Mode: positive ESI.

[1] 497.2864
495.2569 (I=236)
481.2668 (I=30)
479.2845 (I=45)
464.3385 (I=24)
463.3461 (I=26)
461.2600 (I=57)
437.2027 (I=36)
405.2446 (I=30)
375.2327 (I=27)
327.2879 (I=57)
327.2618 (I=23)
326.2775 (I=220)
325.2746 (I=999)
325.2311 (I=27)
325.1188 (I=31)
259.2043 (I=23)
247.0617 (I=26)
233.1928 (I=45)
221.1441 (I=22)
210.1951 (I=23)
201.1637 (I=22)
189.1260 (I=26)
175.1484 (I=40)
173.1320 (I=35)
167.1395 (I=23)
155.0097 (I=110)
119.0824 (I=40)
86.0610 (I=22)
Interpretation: The ion is C23H46O9P+. This scan alone may not settle the call. tR 337 s.

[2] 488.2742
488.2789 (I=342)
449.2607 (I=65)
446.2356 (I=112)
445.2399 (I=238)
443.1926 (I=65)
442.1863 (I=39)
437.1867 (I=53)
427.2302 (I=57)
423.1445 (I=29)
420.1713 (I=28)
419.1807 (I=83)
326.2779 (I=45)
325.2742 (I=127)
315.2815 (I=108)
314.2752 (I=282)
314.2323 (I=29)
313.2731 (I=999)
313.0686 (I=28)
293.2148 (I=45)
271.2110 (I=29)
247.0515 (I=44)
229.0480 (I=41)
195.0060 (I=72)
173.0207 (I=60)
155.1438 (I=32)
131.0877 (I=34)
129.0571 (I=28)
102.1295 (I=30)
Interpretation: A weak lead: LPE 17:1, C22H44NO7P, [M+Na]+. tR 346 s.
Fragment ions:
- 313.2731 C19H37O3+
- 325.2742 C20H37O3+
- 449.2607 C20H43NaO7P+

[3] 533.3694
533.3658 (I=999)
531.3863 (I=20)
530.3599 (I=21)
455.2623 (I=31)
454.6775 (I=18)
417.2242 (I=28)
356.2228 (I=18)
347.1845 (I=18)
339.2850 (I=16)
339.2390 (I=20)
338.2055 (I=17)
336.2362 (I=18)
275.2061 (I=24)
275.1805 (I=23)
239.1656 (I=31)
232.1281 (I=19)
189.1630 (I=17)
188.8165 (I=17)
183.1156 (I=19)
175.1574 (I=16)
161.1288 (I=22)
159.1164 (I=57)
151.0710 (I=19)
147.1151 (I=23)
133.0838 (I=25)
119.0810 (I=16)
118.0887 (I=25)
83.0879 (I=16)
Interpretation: Small ions: 159.1164 C12H15+, 119.0810 C4H11N2O2+. tR 358 s.

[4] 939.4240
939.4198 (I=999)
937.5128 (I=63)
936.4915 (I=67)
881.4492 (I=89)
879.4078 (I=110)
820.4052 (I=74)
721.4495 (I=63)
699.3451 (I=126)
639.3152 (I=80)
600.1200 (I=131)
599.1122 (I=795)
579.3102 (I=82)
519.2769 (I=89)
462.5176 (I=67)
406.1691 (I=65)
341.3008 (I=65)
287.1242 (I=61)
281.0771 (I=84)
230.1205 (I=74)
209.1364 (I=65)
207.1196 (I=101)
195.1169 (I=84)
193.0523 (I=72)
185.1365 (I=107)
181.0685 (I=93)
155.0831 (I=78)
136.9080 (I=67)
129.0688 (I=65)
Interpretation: Small ions: 129.0688 C10H9+. tR 364 s.

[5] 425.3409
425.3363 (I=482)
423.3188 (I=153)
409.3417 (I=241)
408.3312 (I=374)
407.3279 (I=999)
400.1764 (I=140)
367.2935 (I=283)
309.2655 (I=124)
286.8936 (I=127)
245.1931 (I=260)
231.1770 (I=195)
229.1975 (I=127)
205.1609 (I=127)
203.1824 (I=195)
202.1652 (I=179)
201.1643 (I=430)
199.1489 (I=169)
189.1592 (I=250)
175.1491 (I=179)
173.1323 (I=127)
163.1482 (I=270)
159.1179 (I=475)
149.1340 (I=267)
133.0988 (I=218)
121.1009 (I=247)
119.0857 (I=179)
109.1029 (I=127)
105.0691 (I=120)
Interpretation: The ion is C29H45O2+. Some main peaks are unassigned, so the spectrum may be mixed. tR 464 s.

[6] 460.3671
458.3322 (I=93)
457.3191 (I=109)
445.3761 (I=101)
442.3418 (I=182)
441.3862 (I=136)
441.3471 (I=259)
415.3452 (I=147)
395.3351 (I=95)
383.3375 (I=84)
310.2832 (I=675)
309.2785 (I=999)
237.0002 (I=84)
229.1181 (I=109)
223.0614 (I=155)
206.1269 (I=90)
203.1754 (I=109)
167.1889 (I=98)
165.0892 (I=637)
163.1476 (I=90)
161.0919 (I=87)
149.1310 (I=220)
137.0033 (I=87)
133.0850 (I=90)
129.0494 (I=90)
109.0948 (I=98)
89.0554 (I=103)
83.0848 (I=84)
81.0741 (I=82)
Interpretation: Losses from the precursor: CH3NO to 415.3452. Small ions: 163.1476 C12H19+, 83.0848 C6H11+. tR 467 s.

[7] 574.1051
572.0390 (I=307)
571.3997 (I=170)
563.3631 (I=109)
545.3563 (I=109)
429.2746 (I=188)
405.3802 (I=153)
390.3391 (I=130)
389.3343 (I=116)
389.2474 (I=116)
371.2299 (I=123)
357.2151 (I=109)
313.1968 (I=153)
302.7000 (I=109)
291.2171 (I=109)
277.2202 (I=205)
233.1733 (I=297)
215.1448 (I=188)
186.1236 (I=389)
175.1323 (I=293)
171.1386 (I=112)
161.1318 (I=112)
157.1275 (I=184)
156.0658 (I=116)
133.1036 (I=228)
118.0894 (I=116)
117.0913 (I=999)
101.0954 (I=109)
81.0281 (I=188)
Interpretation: Small ions: 161.1318 C12H17+, 156.0658 C7H10NO3+, 117.0913 C6H13O2+. tR 548 s.

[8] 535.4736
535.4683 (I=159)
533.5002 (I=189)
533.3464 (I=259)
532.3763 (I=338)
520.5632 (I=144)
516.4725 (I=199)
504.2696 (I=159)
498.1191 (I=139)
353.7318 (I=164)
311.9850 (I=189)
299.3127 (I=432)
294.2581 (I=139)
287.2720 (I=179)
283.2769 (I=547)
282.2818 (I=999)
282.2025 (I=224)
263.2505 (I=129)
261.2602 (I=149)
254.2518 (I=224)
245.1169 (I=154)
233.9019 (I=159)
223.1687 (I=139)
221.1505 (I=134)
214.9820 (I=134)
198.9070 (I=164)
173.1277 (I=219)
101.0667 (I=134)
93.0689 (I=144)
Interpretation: Small ions: 93.0689 C7H9+. tR 550 s.

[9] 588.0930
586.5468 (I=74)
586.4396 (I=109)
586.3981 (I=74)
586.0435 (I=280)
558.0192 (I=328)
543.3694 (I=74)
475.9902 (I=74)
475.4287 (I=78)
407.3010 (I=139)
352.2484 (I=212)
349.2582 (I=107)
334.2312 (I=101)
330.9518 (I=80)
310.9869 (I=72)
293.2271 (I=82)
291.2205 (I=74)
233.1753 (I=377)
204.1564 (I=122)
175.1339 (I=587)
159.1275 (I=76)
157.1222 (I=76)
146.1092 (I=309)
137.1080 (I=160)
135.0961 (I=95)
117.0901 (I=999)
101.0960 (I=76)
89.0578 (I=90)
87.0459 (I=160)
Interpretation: Small ions: 157.1222 C9H17O2+, 101.0960 C6H13O+. tR 558 s.

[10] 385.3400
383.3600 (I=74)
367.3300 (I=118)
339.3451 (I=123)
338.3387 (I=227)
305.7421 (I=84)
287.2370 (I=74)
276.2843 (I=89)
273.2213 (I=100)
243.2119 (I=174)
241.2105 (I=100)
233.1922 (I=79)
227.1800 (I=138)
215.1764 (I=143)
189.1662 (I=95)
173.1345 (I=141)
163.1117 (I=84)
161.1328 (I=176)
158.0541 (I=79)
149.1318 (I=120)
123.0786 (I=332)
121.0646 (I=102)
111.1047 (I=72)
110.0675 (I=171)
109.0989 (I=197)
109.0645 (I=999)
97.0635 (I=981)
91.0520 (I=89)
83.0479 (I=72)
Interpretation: Small ions: 163.1117 C11H15O+, 161.1328 C12H17+, 149.1318 C11H17+, 121.0646 C8H9O+. tR 569 s.

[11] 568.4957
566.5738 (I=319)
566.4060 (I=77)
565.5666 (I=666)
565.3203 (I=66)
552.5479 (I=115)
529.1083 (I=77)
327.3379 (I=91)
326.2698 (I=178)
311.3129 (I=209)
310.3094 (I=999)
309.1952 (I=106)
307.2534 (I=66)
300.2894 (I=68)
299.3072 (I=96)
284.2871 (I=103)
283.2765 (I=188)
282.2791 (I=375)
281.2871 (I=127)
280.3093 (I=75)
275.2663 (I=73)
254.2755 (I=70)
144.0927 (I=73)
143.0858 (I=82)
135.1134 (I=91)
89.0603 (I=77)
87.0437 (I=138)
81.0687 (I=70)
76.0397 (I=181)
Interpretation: Best ion formula, uncertain: C34H66NO5+. This scan alone may not settle the call. tR 586 s.

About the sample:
Organism: Homo sapiens
Acquired on: maXis
Study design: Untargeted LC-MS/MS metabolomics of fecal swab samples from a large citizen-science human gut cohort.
Clinical group: healthy
Material: feces
Extract: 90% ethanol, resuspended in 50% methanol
Project: AmericanGut3K dataset
